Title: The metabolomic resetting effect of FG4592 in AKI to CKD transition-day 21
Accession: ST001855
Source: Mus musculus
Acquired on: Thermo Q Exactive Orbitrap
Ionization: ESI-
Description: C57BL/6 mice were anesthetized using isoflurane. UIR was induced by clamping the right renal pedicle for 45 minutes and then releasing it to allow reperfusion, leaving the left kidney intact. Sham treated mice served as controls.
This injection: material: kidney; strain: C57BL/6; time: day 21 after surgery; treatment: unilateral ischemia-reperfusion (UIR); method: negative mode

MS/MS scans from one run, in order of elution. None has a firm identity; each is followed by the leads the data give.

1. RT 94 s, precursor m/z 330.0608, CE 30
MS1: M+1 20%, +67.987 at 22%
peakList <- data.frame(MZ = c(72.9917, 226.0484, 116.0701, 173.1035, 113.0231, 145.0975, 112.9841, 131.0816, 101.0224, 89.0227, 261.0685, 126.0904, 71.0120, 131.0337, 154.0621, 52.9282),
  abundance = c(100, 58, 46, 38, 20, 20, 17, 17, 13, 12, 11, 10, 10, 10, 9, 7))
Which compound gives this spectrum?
Fragments with one fitting formula: 116.0701 C5H10NO2-, 89.0227 C3H5O3-, 72.9917 C2HO3-, 71.0120 C3H3O2-.

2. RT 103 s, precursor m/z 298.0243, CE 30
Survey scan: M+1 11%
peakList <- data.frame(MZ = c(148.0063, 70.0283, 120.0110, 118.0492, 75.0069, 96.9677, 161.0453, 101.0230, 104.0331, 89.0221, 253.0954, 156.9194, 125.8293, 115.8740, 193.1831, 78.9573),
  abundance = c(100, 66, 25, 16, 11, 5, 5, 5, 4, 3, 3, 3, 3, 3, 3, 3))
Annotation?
Formula candidates: C8H14NO7P2- (83% of fragment height). The first would be C8H15NO7P2 as [M-H]-. Under C8H14NO7P2-: main product ions: 118.0492 C4H8NO3-, 104.0331 C3H6NO3-, 101.0230 C4H5O3-, 96.9677 H2O4P-, 75.0069 C2H3O3-, 70.0283 C3H4NO-.

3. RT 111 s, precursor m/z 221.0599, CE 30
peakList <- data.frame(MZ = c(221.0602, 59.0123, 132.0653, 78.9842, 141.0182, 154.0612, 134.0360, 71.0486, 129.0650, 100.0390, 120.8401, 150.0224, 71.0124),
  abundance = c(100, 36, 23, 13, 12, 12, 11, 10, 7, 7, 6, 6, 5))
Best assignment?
Fragments with one fitting formula: 71.0124 C3H3O2-, 59.0123 C2H3O2-. Formula candidates: C7H13N2O4S- (77% of fragment height).

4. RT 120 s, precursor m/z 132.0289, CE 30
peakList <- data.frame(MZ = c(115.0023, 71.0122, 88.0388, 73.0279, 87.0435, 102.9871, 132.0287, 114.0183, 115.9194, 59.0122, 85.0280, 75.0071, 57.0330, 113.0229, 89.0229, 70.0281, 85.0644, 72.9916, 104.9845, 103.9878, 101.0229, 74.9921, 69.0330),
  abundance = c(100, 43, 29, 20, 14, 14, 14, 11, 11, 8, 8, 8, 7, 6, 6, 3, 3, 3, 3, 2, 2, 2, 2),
  annotation = c("C4H3O4- loss of NH3", "C3H3O2- loss of CH3NO2", "C3H6NO2- loss of CO2", "C3H5O2- loss of CHNO2", NA, NA, "C4H6NO4- precursor", "C4H4NO3- loss of H2O", NA, "C2H3O2- loss of C2H3NO2", NA, "C2H3O3- loss of C2H3NO", "C3H5O- loss of CHNO3", NA, "C3H5O3- loss of HNCO", NA, NA, NA, NA, NA, NA, NA, NA))
What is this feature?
[M-H]- of C4H7NO4; best candidate, uncertain: Aspartic acid, NC(CC(=O)O)C(=O)O. Estimated probability 0.63. The spectrum may be mixed.
Possible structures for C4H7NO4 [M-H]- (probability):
  Aspartic acid, NC(CC(=O)O)C(=O)O, p=0.63
  4,4-dihydroxyazetidine-2-carboxylic acid, O=C(O)C1CC(O)(O)N1, p=0.04
  something else, p=0.33

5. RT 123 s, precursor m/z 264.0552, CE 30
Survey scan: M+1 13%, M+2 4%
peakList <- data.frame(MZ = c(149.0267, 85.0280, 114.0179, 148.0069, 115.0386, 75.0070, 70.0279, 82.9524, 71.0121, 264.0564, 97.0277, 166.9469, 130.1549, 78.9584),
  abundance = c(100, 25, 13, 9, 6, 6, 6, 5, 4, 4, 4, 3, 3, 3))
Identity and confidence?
Fragments with one fitting formula: 114.0179 C4H4NO3-, 75.0070 C2H3O3-, 70.0279 C3H4NO-. Formula candidates: C9H14NO6S- (82% of fragment height).

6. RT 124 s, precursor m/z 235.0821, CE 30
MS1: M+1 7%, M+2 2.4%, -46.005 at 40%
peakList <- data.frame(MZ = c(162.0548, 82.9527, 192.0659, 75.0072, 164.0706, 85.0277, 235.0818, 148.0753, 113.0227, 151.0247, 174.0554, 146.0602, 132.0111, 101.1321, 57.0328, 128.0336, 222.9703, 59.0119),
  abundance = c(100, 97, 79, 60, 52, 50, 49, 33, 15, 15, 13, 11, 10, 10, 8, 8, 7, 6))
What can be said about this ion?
Fragments with one fitting formula: 75.0072 C2H3O3-, 59.0119 C2H3O2-, 57.0328 C3H5O-.

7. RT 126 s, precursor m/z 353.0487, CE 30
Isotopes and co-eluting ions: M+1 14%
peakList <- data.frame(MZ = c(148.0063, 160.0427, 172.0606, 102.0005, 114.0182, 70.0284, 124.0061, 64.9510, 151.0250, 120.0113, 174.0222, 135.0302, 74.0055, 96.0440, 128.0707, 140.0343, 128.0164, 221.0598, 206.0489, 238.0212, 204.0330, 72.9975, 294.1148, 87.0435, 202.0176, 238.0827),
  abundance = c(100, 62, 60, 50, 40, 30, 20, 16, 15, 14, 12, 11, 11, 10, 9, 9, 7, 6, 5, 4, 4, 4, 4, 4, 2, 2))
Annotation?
Fragments with one fitting formula: 114.0182 C4H4NO3-, 70.0284 C3H4NO-.

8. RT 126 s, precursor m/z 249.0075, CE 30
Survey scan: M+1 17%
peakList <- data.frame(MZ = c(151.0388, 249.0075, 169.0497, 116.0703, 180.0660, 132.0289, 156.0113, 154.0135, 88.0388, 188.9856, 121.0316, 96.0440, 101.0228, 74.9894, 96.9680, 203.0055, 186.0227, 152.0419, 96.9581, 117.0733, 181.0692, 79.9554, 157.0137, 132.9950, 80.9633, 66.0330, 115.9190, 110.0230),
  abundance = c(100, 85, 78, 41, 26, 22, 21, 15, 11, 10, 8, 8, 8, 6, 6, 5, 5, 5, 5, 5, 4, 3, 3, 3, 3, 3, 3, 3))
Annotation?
Mass differences fit SO3 to 169.0497.

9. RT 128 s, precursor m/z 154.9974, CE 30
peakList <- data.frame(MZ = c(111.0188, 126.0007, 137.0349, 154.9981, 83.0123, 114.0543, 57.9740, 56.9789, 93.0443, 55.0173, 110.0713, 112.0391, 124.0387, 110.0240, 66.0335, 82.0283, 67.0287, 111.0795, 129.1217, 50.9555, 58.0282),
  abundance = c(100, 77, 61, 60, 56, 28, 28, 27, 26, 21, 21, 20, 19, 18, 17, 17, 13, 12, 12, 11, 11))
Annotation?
Not annotated.

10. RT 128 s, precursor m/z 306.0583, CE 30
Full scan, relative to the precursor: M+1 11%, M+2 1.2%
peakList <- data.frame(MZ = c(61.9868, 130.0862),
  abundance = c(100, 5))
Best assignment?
Likely inorganic or metal-containing ion. Estimated probability 0.65.

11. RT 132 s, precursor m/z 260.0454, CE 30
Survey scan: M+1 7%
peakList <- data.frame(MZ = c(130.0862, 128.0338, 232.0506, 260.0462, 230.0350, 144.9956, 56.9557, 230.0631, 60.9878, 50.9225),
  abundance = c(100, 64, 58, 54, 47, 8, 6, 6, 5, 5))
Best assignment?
Mass differences fit CO to 232.0506, CH2O to 230.0350. Formula candidates: C6H16NO6P2- (79% of fragment height). The first would be C6H17NO6P2 as [M-H]-. Under C6H16NO6P2-: peaks explained: 232.0506 C5H16NO5P2-, 230.0350 C5H14NO5P2-, 130.0862 C6H12NO2-, 128.0338 C5H6NO3-.

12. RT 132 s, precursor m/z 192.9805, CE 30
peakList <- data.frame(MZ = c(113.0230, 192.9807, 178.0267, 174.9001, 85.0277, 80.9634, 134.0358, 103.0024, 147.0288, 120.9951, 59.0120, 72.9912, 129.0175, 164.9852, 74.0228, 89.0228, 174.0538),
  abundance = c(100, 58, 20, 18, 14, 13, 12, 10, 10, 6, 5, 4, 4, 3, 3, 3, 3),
  annotation = c("C5H5O3- loss of SO3", "C5H5O6S- precursor", NA, NA, "C4H5O2-", "HO3S-", NA, "C3H3O4- loss of C2H2O2S", NA, "C3H5O3S- loss of C2O3", "C2H3O2-", "C2HO3-", NA, NA, NA, NA, NA))
Which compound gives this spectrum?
Best ion formula, uncertain: C5H5O6S-. Estimated probability 0.82. The spectrum may be mixed.

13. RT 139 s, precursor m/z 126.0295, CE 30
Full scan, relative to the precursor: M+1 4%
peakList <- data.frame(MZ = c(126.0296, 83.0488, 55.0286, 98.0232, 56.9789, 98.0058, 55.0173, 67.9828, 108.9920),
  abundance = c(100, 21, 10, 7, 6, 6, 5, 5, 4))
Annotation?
Fragments with one fitting formula: 55.0286 C2H3N2-, 55.0173 C3H3O-.

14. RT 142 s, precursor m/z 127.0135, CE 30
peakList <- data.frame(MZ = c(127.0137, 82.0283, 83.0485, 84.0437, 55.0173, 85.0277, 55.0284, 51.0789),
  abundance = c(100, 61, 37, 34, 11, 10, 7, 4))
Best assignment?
Fragments with one fitting formula: 55.0284 C2H3N2-, 55.0173 C3H3O-.

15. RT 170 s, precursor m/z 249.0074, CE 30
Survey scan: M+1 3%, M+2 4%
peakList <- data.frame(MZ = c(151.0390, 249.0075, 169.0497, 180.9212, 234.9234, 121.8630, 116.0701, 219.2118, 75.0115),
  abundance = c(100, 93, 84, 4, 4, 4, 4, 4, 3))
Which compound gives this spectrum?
Mass differences fit SO3 to 169.0497. Formula candidates: C8H9O7S- (62% of fragment height); C9H5N4O3S- (68% of fragment height).

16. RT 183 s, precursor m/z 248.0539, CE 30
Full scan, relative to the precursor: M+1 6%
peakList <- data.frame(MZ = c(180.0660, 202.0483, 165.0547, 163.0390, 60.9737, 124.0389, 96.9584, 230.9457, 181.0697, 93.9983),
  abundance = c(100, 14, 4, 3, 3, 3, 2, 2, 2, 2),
  annotation = c("C9H10NO3- loss of CHNaO2", "C9H9NNaO3- loss of CH2O2", NA, NA, NA, NA, NA, NA, NA, NA))
Annotation?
Best ion formula, uncertain: C10H11NNaO5-. This ion alone may not settle the call. Estimated probability 0.59.

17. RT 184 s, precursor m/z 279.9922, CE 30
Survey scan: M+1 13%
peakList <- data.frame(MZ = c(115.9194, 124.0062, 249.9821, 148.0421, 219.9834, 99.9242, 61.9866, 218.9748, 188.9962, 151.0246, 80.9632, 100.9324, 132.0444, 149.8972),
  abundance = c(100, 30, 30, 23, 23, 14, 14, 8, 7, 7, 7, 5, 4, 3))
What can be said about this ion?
Likely inorganic or metal-containing ion. Estimated probability 0.65.

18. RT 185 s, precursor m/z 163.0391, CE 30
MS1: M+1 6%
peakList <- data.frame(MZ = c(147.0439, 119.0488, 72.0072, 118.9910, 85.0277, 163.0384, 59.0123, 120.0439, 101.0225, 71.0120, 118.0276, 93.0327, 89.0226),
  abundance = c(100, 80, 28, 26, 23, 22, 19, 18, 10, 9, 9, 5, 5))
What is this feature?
Ion formula C9H7O3-; adduct and structure open.

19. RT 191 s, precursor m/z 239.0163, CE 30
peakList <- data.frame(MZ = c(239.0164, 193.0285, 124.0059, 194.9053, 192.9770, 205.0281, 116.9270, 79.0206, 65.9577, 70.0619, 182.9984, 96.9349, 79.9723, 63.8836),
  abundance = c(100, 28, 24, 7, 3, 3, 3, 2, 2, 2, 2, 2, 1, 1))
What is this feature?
Mass differences fit H2S to 205.0281. Formula candidates: C9H8ClN4S- (54% of fragment height); C6H11N2O4S2- (54% of fragment height).
